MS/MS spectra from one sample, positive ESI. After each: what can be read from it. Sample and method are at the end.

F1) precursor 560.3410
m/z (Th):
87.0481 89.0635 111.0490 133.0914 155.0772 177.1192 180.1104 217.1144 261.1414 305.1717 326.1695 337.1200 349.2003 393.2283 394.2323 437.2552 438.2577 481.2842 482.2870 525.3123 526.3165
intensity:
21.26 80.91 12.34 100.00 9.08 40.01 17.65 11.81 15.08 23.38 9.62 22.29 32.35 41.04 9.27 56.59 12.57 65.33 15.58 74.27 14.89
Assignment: Tentative composition C34H46N3O4+. Another ion of the same compound would help confirm this. It comes off at 4.1 min.
Peak formulas, by exact mass: 525.3123: C34H41N2O3+ (H2O + NH3 lost) | 481.2842: C32H37N2O2+ (C2H9NO2 lost) | 337.1200: C19H17N2O4+ | 305.1717: C18H25O4+

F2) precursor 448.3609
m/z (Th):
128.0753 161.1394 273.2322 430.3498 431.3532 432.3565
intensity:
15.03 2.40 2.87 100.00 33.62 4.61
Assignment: Losses from the precursor: H2O to 430.3498. Candidate ion formulas, none certain: C31H46NO+ (58% of fragment height). Top candidate: [M+H]+ of C31H45NO. It comes off at 4.1 min.

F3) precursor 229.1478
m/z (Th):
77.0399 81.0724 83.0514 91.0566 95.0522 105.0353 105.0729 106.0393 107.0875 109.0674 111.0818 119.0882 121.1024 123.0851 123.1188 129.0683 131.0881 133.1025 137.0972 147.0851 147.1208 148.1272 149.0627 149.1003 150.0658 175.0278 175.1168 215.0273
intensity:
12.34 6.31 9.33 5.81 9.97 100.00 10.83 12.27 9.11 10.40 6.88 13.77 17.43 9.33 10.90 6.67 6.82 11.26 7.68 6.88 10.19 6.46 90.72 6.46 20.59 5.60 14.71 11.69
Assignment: Losses from the precursor: 3 H2O to 175.1168. Small ions: 121.1024 C9H13+. It comes off at 4.3 min.

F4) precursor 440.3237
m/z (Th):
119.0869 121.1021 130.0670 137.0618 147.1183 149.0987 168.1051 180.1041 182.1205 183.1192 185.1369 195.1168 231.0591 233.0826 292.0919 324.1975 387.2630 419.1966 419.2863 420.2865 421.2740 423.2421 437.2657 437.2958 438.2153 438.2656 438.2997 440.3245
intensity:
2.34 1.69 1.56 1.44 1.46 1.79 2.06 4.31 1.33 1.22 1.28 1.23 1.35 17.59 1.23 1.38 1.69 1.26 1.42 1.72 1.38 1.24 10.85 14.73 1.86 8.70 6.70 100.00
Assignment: Small ions: 121.1021 C9H13+. It comes off at 4.3 min.

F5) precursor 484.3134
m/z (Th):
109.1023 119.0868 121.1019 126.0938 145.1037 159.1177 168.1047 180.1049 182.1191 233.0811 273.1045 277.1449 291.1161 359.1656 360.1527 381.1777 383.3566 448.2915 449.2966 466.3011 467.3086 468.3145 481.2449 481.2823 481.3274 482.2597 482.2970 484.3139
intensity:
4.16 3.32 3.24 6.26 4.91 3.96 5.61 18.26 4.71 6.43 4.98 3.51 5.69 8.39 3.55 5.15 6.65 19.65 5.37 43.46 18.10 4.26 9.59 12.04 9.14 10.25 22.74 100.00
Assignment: Composition C26H46NO5S+; not identified further. This scan alone may not settle the call. It comes off at 4.4 min.
Peak formulas, by exact mass: 466.3011: C26H44NO4S+ (H2O lost) | 448.2915: C26H42NO3S+ (2 H2O lost) | 182.1191: C10H16NO2+ | 180.1049: C7H18NO2S+ | 159.1177: C12H15+ | 145.1037: C8H17S+ | 121.1019: C9H13+ | 109.1023: C8H13+

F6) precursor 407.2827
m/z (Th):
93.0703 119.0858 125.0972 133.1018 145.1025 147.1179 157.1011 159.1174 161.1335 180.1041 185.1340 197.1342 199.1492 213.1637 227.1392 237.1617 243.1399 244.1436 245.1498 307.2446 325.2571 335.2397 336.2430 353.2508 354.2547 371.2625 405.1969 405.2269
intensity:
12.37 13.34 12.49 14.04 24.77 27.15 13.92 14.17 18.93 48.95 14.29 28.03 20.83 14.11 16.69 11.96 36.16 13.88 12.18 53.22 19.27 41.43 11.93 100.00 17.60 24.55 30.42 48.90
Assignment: Tentatively 3-alpha-7-beta-12-keto, CC(CCC(=O)O)C1CCC2C3C(O)CC4CC(O)CCC4(C)C3CC(=O)C12C (C24H38O5, [M+H]+). It comes off at 4.4 min.

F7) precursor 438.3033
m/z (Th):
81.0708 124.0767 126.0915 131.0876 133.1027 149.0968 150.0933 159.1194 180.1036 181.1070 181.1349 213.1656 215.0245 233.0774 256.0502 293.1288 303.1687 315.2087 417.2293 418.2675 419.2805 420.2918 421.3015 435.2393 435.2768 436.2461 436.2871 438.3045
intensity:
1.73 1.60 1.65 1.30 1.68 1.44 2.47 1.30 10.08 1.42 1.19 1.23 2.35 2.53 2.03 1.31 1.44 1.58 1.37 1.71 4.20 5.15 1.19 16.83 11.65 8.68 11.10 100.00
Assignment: Losses from the precursor: H2O to 420.2918. Small ions: 81.0708 C6H9+. It comes off at 4.4 min.

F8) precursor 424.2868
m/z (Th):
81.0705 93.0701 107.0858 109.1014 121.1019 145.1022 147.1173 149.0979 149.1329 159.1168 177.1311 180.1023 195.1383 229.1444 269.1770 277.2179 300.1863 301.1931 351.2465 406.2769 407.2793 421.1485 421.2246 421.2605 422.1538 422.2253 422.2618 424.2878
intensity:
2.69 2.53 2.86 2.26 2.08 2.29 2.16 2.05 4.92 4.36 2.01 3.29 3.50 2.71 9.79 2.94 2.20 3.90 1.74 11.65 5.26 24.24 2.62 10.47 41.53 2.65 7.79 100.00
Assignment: Losses from the precursor: H2O to 406.2769. Small ions: 149.1329 C11H17+, 121.1019 C9H13+, 109.1014 C8H13+, 107.0858 C8H11+, 81.0705 C6H9+. It comes off at 4.4 min.

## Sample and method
Source: Homo sapiens
Instrument: impact
Study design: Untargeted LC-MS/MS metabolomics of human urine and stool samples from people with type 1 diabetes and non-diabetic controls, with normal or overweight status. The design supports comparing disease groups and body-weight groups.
Sample metadata: material: Urine; method: C18 RP-UHPLC, positive mode, Bruker Maxis Impact
Dataset: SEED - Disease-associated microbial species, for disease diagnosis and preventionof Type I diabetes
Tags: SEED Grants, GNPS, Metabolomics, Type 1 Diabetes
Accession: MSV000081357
